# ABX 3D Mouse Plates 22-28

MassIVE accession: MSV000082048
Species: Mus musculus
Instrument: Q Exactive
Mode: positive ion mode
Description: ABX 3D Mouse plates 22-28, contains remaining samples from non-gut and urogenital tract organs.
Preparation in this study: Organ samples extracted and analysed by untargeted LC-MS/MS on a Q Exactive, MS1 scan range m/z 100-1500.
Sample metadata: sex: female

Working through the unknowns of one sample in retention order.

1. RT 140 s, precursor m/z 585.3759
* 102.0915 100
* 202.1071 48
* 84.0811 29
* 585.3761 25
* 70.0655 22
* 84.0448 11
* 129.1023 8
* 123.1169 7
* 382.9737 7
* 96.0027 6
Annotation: Small ions: 129.1023 C6H13N2O+, 123.1169 C9H15+, 102.0915 C5H12NO+, 84.0811 C5H10N+, 84.0448 C4H6NO+, 70.0655 C4H8N+. Often a marker: 84.0811 (lysine or pipecolate immonium), 70.0655 (proline immonium); isomers are possible. Tentative formulas, best first: C30H53N2O9+ (score 0.38, explains 88%).

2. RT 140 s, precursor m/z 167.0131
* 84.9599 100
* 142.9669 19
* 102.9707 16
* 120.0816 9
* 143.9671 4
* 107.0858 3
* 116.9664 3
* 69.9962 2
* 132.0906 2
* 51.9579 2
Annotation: Probably not a sample metabolite as such: calcium adduct ion, CaC5H7N2O2+.

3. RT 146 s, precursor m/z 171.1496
* 171.1494 100 <C9H19N2O+ precursor>
* 89.0711 93 <C3H9N2O+>
* 148.9774 88
* 72.0448 67 <C3H6NO+>
* 130.9667 52
* 83.0858 23 <C6H11+>
* 89.9401 16
* 107.9507 13
* 125.9613 6
* 129.9532 6
* 130.0079 4
* 88.9530 4
* 97.0075 3
* 117.0756 3
Annotation: Tentatively 3-Cyclohexyl-1,1-dimethylurea, CN(C)C(=O)NC1CCCCC1 (C9H18N2O, [M+H]+).
Ranked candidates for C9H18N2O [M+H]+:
- 3-Cyclohexyl-1,1-dimethylurea, CN(C)C(=O)NC1CCCCC1: 0.60
- none of these: 0.40

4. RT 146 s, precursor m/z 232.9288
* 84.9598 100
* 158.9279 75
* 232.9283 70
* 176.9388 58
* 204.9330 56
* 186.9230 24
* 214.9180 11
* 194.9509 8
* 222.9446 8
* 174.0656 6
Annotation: Reads as inorganic or metal-containing ion.

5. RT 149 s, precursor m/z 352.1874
* 136.0758 100 <C8H10NO+>
* 86.0967 19 <C5H12N+>
* 221.0928 17 <C11H13N2O3+>
* 189.1236 11 <C8H17N2O3+>
* 132.1021 11 <C6H14NO2+>
* 143.1180 10 <C7H15N2O+>
* 193.0973 6 <C10H13N2O2+>
* 147.0448 3
* 70.0654 3
* 137.0798 3
* 99.9379 2
* 148.0748 2
* 91.0540 2
* 146.0938 2
Annotation: [M+H]+ of C17H25N3O5; a weak lead is Tyr-Gly-Leu, CC(C)CC(NC(=O)CNC(=O)C(N)Cc1ccc(O)cc1)C(=O)O or something close to it.
Ranked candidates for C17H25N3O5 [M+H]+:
- Tyr-Gly-Leu, CC(C)CC(NC(=O)CNC(=O)C(N)Cc1ccc(O)cc1)C(=O)O: 0.24
- Tyr-Gly-Ile, CCC(C)C(NC(=O)CNC(=O)C(N)Cc1ccc(O)cc1)C(=O)O: 0.07
- none of these: 0.69

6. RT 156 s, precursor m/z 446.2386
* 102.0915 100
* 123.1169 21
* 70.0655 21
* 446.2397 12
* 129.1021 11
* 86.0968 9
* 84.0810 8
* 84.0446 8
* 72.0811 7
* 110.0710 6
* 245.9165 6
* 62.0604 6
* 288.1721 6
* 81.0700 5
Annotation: Small ions: 123.1169 C9H15+, 110.0710 C5H8N3+, 102.0915 C5H12NO+, 86.0968 C5H12N+, 84.0810 C5H10N+, 84.0446 C4H6NO+, 81.0700 C6H9+, 72.0811 C4H10N+, 70.0655 C4H8N+, 62.0604 C2H8NO+. Often a marker: 70.0655 (proline immonium); isomers are possible.

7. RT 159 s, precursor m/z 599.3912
* 102.0914 100 <C5H12NO+>
* 216.1234 20 <C10H18NO4+>
* 123.1171 20 <C9H15+>
* 84.0810 15 <C5H10N+>
* 599.3893 12 <C27H51N8O7+ precursor>
* 202.1072 9 <C9H16NO4+>
* 298.2007 8 <C16H28NO4+>
* 70.0654 7 <C4H8N+>
* 385.2681 7 <C16H33N8O3+>
* 129.1021 6 <C6H13N2O+>
* 81.0702 6 <C6H9+>
* 128.1067 5 <C7H14NO+>
* 115.0389 5 <C5H7O3+>
* 159.0655 3
Annotation: Best ion formula, uncertain: C27H51N8O7+. This scan alone may not settle the call.

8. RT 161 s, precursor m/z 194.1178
* 194.1176 100 <C11H16NO2+ precursor>
* 135.0441 59 <C8H7O2+>
* 58.0657 16 <C3H8N+>
* 107.0491 2 <C7H7O+>
* 136.0475 2
* 188.9244 1
* 149.0605 1
* 58.9610 1
* 59.0734 1
* 84.9599 1
Annotation: Tentatively (4-carboxyphenyl)methyl-trimethylazanium, C[N+](C)(C)Cc1ccc(C(=O)O)cc1 (C11H16NO2, [M]+).
Ranked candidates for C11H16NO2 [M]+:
- (4-carboxyphenyl)methyl-trimethylazanium, C[N+](C)(C)Cc1ccc(C(=O)O)cc1: 0.58
- (3-carboxyphenyl)methyl-trimethylazanium, C[N+](C)(C)Cc1cccc(C(=O)O)c1: 0.06
- none of these: 0.36
